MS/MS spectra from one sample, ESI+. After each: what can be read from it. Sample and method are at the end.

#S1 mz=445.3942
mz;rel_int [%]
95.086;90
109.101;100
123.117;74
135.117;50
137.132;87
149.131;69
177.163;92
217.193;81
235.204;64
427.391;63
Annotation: Low-mass fragments fit 95.086 C7H11+. Formula: undetermined. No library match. Retention 14.7 min.

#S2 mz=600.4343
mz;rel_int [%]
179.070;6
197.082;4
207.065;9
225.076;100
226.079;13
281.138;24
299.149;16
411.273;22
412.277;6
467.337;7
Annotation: Ranked ion formulas (unconfirmed): C33H63NO6P+ (score 0.13, explains 100%). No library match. Retention 15.1 min.

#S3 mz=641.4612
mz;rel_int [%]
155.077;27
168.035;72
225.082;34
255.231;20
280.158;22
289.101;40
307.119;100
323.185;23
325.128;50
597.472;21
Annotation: Mass differences fit CO2 to 597.472. Formula: undetermined. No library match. Retention 14.9 min.

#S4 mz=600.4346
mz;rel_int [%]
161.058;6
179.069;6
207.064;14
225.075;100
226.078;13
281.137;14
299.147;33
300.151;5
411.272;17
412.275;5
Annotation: Ranked ion formulas (unconfirmed): C33H63NO6P+ (score 0.11, explains 100%). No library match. Retention 15.2 min.

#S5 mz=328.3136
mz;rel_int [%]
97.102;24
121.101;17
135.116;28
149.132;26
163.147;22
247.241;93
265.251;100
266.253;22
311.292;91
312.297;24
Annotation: Low-mass fragments fit 121.101 C9H13+, 97.102 C7H13+. Formula: undetermined. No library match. Retention 14.8 min.

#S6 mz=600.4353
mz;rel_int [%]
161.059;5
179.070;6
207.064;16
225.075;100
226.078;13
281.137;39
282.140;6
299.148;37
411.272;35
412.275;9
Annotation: Ranked ion formulas (unconfirmed): C33H63NO6P+ (score 0.17, explains 100%). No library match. Retention 15.1 min.

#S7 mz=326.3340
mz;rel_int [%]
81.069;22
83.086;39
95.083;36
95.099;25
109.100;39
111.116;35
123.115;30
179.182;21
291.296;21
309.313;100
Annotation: Mass differences fit H2O + NH3 to 291.296. Low-mass fragments fit 111.116 C8H15+, 83.086 C6H11+. Formula: undetermined. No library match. Retention 15.0 min.

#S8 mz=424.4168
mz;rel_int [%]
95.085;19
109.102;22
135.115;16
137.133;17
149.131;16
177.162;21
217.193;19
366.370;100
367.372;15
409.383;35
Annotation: Low-mass fragments fit 137.133 C10H17+, 109.102 C8H13+. Formula: undetermined. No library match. Retention 14.8 min.

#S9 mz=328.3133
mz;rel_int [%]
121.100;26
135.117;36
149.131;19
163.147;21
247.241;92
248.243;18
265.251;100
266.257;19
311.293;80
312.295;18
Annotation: Formula: undetermined. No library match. Retention 14.8 min.

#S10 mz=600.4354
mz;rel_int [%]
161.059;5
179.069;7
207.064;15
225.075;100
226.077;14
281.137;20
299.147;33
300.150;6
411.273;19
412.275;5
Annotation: Ranked ion formulas (unconfirmed): C33H63NO6P+ (score 0.15, explains 100%). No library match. Retention 15.2 min.

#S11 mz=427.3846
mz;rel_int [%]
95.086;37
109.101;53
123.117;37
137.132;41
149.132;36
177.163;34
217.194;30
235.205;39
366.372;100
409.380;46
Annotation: Low-mass fragments fit 95.086 C7H11+. Ranked ion formulas (unconfirmed): C25H51N2O3+ (score 0.18, explains 94%). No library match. Retention 14.8 min.

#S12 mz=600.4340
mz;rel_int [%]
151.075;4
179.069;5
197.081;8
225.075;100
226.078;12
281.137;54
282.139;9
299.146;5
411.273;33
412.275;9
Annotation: Ranked ion formulas (unconfirmed): C33H63NO6P+ (score 0.13, explains 100%). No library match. Retention 14.9 min.

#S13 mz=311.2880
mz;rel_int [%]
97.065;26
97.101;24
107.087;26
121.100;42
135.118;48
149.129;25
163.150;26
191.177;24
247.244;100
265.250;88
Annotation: Low-mass fragments fit 97.101 C7H13+. Formula: undetermined. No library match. Retention 14.8 min.

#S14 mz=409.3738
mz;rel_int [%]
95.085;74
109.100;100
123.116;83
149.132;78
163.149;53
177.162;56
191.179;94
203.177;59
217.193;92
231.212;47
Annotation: Low-mass fragments fit 163.149 C12H19+. Ranked ion formulas (unconfirmed): C25H49N2O2+ (score 0.18, explains 95%). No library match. Retention 14.7 min.

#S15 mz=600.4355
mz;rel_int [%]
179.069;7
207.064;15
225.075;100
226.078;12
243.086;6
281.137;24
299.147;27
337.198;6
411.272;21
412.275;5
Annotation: Ranked ion formulas (unconfirmed): C33H63NO6P+ (score 0.14, explains 100%). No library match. Retention 15.2 min.

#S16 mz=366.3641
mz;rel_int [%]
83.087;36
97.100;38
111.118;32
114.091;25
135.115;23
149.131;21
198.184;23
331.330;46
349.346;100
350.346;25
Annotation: Low-mass fragments fit 111.118 C8H15+, 97.100 C7H13+, 83.087 C6H11+. Formula: undetermined. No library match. Retention 14.8 min.

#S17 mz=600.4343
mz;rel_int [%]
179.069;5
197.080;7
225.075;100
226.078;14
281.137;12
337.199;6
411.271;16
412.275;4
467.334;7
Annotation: Ranked ion formulas (unconfirmed): C33H63NO6P+ (score 0.16, explains 100%). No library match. Retention 15.0 min.

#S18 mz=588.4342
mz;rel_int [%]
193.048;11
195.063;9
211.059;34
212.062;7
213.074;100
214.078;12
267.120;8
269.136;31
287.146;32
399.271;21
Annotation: Ranked ion formulas (unconfirmed): C32H63NO6P+ (score 0.17, explains 100%). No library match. Retention 14.7 min.

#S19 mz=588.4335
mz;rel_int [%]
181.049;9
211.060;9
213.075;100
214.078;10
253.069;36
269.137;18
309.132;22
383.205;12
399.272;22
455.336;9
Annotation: Ranked ion formulas (unconfirmed): C32H63NO6P+ (score 0.12, explains 95%). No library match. Retention 14.6 min.

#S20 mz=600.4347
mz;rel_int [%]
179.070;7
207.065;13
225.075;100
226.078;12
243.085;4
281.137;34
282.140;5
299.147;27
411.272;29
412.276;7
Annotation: Ranked ion formulas (unconfirmed): C33H63NO6P+ (score 0.14, explains 100%). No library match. Retention 15.1 min.

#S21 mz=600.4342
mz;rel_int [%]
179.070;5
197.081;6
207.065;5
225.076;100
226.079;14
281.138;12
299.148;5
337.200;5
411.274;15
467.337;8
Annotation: Ranked ion formulas (unconfirmed): C33H63NO6P+ (score 0.12, explains 100%). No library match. Retention 15.0 min.

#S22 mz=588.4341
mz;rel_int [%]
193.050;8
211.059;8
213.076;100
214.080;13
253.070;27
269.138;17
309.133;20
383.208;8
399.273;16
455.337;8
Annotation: Ranked ion formulas (unconfirmed): C32H63NO6P+ (score 0.12, explains 96%). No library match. Retention 14.6 min.

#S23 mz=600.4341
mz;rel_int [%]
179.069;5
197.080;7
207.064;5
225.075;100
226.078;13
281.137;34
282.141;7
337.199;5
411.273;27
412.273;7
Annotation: Ranked ion formulas (unconfirmed): C33H63NO6P+ (score 0.10, explains 100%). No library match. Retention 15.0 min.

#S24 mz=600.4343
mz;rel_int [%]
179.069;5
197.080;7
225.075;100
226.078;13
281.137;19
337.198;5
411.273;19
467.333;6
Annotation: Ranked ion formulas (unconfirmed): C33H63NO6P+ (score 0.12, explains 100%). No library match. Retention 15.0 min.

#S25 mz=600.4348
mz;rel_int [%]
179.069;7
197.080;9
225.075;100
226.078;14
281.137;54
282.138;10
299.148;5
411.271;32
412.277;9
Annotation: Ranked ion formulas (unconfirmed): C33H63NO6P+ (score 0.21, explains 100%). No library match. Retention 15.0 min.

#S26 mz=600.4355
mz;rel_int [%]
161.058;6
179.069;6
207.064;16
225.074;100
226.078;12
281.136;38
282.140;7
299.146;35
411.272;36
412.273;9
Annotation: Ranked ion formulas (unconfirmed): C33H63NO6P+ (score 0.18, explains 100%). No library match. Retention 15.1 min.

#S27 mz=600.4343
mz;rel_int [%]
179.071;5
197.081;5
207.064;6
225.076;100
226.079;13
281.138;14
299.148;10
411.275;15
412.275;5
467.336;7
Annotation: Ranked ion formulas (unconfirmed): C33H63NO6P+ (score 0.10, explains 100%). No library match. Retention 15.0 min.

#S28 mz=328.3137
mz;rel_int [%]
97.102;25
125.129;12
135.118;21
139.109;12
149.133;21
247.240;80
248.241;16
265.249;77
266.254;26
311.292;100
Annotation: Low-mass fragments fit 97.102 C7H13+. Formula: undetermined. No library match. Retention 14.8 min.

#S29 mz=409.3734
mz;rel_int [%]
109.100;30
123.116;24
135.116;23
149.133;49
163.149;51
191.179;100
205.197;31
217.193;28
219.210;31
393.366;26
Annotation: Low-mass fragments fit 163.149 C12H19+. Formula: undetermined. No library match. Retention 15.2 min.

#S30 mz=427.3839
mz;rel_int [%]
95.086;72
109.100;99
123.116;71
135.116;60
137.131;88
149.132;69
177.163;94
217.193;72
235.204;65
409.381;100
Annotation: Low-mass fragments fit 95.086 C7H11+. Formula: undetermined. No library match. Retention 14.7 min.

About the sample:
Source given for the study: eudicotyledons
Acquired on: Maxis II q-TOF
Preparation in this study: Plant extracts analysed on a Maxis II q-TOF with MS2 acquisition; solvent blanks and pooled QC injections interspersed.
This injection: material: stem
Study: Various plant parts
Tags: Euphorbia, LC-MS
MassIVE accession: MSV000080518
